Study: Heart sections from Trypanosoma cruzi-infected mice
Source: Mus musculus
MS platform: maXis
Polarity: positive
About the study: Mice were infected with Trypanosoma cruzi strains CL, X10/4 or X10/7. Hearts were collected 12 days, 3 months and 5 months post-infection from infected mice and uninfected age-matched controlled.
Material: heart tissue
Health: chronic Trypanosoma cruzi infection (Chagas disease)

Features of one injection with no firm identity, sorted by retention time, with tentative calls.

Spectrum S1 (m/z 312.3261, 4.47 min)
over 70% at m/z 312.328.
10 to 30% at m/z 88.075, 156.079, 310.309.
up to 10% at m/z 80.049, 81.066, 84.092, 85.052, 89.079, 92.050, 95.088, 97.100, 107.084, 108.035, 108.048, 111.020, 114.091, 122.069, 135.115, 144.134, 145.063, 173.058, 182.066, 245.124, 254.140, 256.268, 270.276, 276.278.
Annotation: Best ion formula, uncertain: C20H42NO+.

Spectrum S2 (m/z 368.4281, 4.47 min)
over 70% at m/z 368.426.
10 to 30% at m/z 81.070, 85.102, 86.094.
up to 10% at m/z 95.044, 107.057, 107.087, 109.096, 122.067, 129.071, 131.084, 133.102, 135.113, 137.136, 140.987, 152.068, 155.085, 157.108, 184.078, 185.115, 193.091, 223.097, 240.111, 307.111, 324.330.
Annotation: Small ions: 133.102 C10H13+, 107.087 C8H11+, 85.102 C6H13+, 81.070 C6H9+. No formula scored well. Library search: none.

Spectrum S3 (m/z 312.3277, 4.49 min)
over 70% at m/z 312.326 [C20H42NO+ (precursor)].
30 to 70% at m/z 88.075 [C4H10NO+].
up to 10% at m/z 80.051, 81.071 [C6H9+], 83.086 [C6H11+], 86.095 [C5H12N+], 92.047, 93.068, 97.061, 98.061, 114.129 [C7H16N+ (C13H26O lost)], 125.059, 156.074, 174.088, 186.188, 187.182, 202.106, 208.928, 218.026, 251.182, 255.124, 270.281 [C17H36NO+ (C3H6 lost)], 296.329, 310.309.
Annotation: The ion is C20H42NO+. A better scan would help confirm this.

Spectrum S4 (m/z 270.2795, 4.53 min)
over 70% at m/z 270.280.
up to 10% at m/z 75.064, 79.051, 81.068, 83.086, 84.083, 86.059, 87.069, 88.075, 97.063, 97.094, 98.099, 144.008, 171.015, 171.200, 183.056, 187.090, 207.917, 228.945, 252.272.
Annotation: Best ion formula, uncertain: C17H36NO+.

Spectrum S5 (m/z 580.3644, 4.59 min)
over 70% at m/z 184.074.
30 to 70% at m/z 86.096 [C5H12N+].
10 to 30% at m/z 125.001.
up to 10% at m/z 81.032, 81.068, 83.084, 85.026, 95.086 [C7H11+], 97.028, 104.106 [C5H14NO+], 110.106, 115.052, 121.101, 123.078, 140.988, 143.017, 153.092, 158.098, 182.978, 195.999, 234.979, 243.044, 267.273, 336.960, 385.271, 442.339, 469.366, 580.373.
Annotation: C28H55NO9P+; most likely C28H54NO9P as [M+H]+. No structure assigned. Likely class: Glycerophospholipids.

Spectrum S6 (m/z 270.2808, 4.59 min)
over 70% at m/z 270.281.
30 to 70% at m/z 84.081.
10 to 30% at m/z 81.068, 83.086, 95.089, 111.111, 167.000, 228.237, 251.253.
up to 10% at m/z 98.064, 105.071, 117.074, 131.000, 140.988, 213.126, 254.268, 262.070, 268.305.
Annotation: The ion is C17H36NO+. A better scan would help confirm this.

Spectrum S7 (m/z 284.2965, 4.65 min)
over 70% at m/z 284.296 [C18H38NO+ (precursor)].
10 to 30% at m/z 81.069 [C6H9+], 84.081 [C5H10N+], 88.076 [C4H10NO+ (C14H28 lost)], 97.101 [C7H13+ (C11H25NO lost)], 98.097 [C6H12N+ (C12H26O lost)], 102.090 [C5H12NO+ (C13H26 lost)], 184.179, 200.203 [C12H26NO+ (C6H12 lost)].
up to 10% at m/z 82.072, 101.076, 110.096 [C7H12N+ (C11H26O lost)], 111.103, 117.067, 131.005, 133.973, 134.997, 157.100, 168.076, 224.240, 240.873, 251.900.
Annotation: C18H38NO+; most likely C18H37NO as [M+H]+. No structure assigned. A better scan would help confirm this.

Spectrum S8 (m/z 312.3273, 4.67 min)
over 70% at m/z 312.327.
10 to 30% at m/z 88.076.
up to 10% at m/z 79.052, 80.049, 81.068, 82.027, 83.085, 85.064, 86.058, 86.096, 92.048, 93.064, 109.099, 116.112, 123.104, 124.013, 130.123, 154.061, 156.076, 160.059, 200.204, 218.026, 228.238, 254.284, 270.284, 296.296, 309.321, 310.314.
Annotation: The ion is C20H42NO+. A better scan would help confirm this.

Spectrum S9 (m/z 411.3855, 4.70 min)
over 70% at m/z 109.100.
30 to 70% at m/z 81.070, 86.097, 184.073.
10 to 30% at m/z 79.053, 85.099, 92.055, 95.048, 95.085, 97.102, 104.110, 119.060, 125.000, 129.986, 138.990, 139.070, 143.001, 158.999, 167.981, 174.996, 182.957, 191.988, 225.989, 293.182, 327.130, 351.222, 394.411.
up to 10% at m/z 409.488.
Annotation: Small ions: 97.102 C7H13+, 86.097 C5H12N+, 81.070 C6H9+. No formula scored well. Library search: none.

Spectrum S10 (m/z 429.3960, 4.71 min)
over 70% at m/z 109.101 [C8H13+].
10 to 30% at m/z 79.058, 81.068, 107.085 [C8H11+], 110.104, 184.074.
up to 10% at m/z 82.072, 83.088, 85.104, 86.096, 90.054, 93.956, 94.075, 95.059, 95.085 [C7H11+], 120.088, 134.978, 146.971, 153.004, 168.008, 193.013, 207.070, 213.031, 264.990, 280.976, 315.811, 393.370 [C26H49O2+ (2 H2O lost)], 412.396.
Annotation: Best ion formula, uncertain: C26H53O4+. A better scan would help confirm this.

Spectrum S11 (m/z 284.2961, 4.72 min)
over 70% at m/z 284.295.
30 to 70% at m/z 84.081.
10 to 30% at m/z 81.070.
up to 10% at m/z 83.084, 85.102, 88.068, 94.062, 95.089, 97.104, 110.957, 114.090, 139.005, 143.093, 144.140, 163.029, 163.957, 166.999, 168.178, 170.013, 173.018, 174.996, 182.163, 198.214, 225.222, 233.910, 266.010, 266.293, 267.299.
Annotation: Best ion formula, uncertain: C18H38NO+.

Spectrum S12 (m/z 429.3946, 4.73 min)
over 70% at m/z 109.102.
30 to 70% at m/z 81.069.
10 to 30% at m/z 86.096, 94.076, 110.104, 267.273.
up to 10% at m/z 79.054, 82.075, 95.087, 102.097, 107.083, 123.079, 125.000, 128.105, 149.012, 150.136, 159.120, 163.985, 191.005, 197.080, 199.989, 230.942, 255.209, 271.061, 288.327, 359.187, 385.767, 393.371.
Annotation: Small ions: 109.102 C8H13+, 86.096 C5H12N+. Ranked ion formulas (unconfirmed): C27H49N4+, score 0.10. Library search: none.

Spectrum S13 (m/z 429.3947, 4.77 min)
over 70% at m/z 109.101 [C8H13+].
10 to 30% at m/z 79.054 [C6H7+], 81.069 [C6H9+], 95.088, 110.104, 184.074.
up to 10% at m/z 85.102 [C6H13+], 86.094, 97.069, 104.107, 107.084 [C8H11+], 120.079, 120.965, 123.045, 126.129, 143.001, 156.993, 170.004, 191.003, 223.014, 240.104, 262.062, 275.273, 280.199, 305.109, 323.074, 386.223, 393.387.
Annotation: Best ion formula, uncertain: C26H53O4+. A better scan would help confirm this.

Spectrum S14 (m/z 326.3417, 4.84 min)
over 70% at m/z 326.342 [C21H44NO+ (precursor)].
30 to 70% at m/z 284.297 [C18H38NO+ (C3H6 lost)].
10 to 30% at m/z 285.293, 324.324.
up to 10% at m/z 81.072, 83.084 [C6H11+], 84.079, 86.095 [C5H12N+], 95.047, 95.087 [C7H11+], 110.058, 116.107 [C6H14NO+], 123.076, 143.081, 178.134, 186.191, 210.178, 210.885, 266.283 [C18H36N+ (C3H8O lost)], 282.316 [C19H40N+ (C2H4O lost)], 283.148, 283.784.
Annotation: Best ion formula, uncertain: C21H44NO+.

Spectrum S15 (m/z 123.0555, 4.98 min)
over 70% at m/z 123.055 [C6H7N2O+ (precursor)].
30 to 70% at m/z 80.050 [C5H6N+ (HNCO lost)].
10 to 30% at m/z 78.031, 96.044 [C5H6NO+ (HCN lost)].
up to 10% at m/z 80.935, 119.955.
Annotation: Tentatively Nicotinamide, NC(=O)c1cccnc1 (C6H6N2O, [M+H]+). Likely class: Pyridines and derivatives.
Ranked candidates for C6H6N2O [M+H]+: Nicotinamide, NC(=O)c1cccnc1 56%; Isonicotinamide, NC(=O)c1ccncc1 17%; none of these 27%

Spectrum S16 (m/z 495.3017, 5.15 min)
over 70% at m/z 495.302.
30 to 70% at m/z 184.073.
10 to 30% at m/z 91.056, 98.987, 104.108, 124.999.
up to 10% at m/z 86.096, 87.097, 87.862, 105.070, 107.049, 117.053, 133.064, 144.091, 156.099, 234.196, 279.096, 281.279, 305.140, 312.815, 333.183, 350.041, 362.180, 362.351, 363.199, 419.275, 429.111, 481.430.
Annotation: Small ions: 117.053 C5H9O3+, 104.108 C5H14NO+, 86.096 C5H12N+. Possible markers: 104.108 (choline). No formula scored well. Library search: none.

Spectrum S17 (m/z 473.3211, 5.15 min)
over 70% at m/z 249.069, 361.196 [C21H30O3P+ (C8H16 lost)].
30 to 70% at m/z 173.037 [C7H10O3P+], 305.132 [C17H22O3P+ (C12H24 lost)].
10 to 30% at m/z 147.117 [C11H15+], 250.072, 306.137, 362.194, 417.252 [C25H38O3P+ (C4H8 lost)], 418.259, 473.318 [C29H46O3P+ (precursor)].
up to 10% at m/z 95.048, 105.046, 105.069 [C8H9+], 112.101, 119.088, 124.998, 132.095, 137.058, 155.029, 160.919, 172.975, 173.109, 183.062, 184.075, 249.028, 318.282, 344.716.
Annotation: C29H46O3P+; most likely C29H45O3P as [M+H]+. No structure assigned. Likely class: Benzene and substituted derivatives.
Ranked candidates for C29H45O3P [M+H]+: CC(C)(C)c1ccc(OP(C)(=O)Oc2ccc(C(C)(C)C)cc2C(C)(C)C)c(C(C)(C)C)c1 25%; bis(2,4-ditert-butylphenyl) methyl phosphite, COP(Oc1ccc(C(C)(C)C)cc1C(C)(C)C)Oc1ccc(C(C)(C)C)cc1C(C)(C)C 14%; Cc1cc(C(C)(C)C)c(OP(O)Oc2ccc(C(C)(C)C)cc2C(C)(C)C)c(C(C)(C)C)c1 11%; none of these 50%

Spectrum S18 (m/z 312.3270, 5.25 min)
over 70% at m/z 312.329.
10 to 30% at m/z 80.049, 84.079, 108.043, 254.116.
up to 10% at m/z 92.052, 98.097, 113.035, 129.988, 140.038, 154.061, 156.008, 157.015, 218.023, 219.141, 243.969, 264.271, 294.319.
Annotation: Best ion formula, uncertain: C20H42NO+. A better scan would help confirm this.

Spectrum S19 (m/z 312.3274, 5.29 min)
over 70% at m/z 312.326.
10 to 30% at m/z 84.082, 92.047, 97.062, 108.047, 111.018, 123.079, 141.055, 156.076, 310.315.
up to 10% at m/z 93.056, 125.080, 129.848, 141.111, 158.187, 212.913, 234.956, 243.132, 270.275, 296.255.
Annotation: Best ion formula, uncertain: C20H42NO+. A better scan would help confirm this.
